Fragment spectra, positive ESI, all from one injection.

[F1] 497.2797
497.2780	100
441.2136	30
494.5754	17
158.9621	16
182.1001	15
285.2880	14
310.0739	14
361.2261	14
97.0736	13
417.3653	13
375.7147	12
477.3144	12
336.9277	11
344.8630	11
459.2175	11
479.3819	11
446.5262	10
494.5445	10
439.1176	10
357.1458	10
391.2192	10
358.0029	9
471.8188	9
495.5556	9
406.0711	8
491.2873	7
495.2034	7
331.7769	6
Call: Tentative composition C28H43NaO4P+. This ion alone may not settle the call. Retention 7.7 min.

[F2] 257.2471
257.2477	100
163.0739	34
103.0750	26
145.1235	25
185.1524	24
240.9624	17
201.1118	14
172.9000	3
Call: Ion C16H33O2+, likely [M+H]+ of C16H32O2; structure open. Retention 7.9 min.

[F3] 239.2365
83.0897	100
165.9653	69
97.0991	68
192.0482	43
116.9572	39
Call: The ion is C16H31O+. This scan alone may not settle the call. Some main peaks are unassigned, so the spectrum may be mixed. Retention 7.9 min.

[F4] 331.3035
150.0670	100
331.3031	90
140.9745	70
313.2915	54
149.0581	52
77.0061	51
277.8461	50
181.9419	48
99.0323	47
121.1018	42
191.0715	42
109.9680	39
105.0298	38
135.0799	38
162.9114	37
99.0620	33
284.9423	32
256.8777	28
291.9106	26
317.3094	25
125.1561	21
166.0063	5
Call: Losses from the precursor: H2O to 313.2915. No confident formula. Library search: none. Retention 8.0 min.

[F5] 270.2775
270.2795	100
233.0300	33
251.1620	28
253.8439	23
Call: Tentative composition C17H36NO+. This scan alone may not settle the call. Retention 8.4 min.

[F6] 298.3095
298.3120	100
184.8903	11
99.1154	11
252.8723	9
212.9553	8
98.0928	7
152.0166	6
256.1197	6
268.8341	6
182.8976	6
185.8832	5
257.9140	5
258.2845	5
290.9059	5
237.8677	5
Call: Tentative composition C19H40NO+. Retention 8.5 min.

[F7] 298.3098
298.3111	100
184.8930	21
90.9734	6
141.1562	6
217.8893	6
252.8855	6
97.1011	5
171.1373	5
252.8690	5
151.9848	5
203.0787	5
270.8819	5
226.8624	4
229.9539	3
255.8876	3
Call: Tentative composition C19H40NO+. Retention 8.6 min.

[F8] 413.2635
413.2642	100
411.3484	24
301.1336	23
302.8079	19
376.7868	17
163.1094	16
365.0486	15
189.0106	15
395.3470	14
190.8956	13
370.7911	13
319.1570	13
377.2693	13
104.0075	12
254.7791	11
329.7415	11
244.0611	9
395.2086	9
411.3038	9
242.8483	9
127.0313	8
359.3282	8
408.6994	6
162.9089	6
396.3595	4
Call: Tentative composition C24H38NaO4+. This scan alone may not settle the call. Retention 8.7 min.

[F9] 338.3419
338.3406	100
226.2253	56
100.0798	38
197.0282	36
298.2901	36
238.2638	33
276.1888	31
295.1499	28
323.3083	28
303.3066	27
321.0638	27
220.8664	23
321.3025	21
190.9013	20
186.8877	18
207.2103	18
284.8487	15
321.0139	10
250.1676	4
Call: Tentative composition C22H44NO+. This scan alone may not settle the call. Retention 8.7 min.

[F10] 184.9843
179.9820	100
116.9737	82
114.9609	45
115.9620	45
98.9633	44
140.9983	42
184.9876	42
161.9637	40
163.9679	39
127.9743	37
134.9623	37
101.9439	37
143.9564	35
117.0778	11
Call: Likely inorganic or metal-containing ion. This scan alone may not settle the call. Retention 8.8 min.

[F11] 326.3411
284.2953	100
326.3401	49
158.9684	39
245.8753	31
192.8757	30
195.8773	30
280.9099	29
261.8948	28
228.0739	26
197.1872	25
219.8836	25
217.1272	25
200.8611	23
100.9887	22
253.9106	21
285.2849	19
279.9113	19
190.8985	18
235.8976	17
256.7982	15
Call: Tentative composition C21H44NO+. Some main peaks are unassigned, so the spectrum may be mixed. Retention 8.8 min.

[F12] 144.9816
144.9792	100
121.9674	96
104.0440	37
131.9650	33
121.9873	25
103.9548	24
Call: Likely inorganic or metal-containing ion. Retention 8.8 min.

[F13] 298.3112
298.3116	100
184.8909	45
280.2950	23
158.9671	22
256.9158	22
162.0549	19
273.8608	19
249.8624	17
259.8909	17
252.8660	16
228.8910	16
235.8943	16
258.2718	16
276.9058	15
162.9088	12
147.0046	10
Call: Tentative composition C19H40NO+. This scan alone may not settle the call. Some main peaks are unassigned, so the spectrum may be mixed. Retention 8.9 min.

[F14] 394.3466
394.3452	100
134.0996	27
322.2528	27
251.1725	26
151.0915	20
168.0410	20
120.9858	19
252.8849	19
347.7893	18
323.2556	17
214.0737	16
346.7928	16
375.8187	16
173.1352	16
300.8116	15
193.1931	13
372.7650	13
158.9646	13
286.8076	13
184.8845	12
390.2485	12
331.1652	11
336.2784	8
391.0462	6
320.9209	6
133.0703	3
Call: Tentative composition C28H44N+. Some main peaks are unassigned, so the spectrum may be mixed. Retention 9.0 min.

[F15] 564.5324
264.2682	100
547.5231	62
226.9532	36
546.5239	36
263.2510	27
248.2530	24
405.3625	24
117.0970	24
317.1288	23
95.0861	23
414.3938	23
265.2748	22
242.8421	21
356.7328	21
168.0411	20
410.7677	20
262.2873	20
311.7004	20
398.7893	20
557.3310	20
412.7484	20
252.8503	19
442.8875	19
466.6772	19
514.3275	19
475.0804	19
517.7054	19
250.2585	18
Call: Tentatively the lipid Cer 36:2;O2 (C36H69NO3, [M+H]+). Some main peaks are unassigned, so the spectrum may be mixed. Retention 9.0 min.

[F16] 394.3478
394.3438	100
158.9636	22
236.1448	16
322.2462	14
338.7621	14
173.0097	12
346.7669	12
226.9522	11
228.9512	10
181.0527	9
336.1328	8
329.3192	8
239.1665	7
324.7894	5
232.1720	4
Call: Tentative composition C28H44N+. This scan alone may not settle the call. Some main peaks are unassigned, so the spectrum may be mixed. Retention 9.0 min.

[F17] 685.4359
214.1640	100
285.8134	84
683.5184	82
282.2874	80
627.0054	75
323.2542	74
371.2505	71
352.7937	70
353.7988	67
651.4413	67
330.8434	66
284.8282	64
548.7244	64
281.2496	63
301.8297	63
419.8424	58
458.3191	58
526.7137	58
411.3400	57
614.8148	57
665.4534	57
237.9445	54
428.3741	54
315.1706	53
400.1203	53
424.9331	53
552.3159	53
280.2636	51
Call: Tentative composition C42H63NaO4P+. This ion alone may not settle the call. Some main peaks are unassigned, so the spectrum may be mixed. Retention 9.0 min.

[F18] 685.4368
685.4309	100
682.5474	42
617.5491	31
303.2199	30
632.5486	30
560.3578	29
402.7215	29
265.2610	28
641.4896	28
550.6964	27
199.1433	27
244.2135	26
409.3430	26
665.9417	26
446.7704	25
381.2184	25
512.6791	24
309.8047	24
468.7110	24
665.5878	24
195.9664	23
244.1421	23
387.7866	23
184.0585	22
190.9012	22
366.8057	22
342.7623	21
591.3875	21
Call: Tentative composition C42H63NaO4P+. This ion alone may not settle the call. Some main peaks are unassigned, so the spectrum may be mixed. Retention 9.0 min.

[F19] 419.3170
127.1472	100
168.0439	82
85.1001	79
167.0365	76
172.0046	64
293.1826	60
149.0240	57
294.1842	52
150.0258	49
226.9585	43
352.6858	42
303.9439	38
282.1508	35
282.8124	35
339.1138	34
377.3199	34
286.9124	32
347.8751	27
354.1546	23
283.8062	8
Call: Ion C26H43O4+, likely [M+H]+ of C26H42O4; structure open. Some main peaks are unassigned, so the spectrum may be mixed. Retention 9.1 min.

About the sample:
Species named by the depositors: Homo sapiens
MS platform: maXis
Preparation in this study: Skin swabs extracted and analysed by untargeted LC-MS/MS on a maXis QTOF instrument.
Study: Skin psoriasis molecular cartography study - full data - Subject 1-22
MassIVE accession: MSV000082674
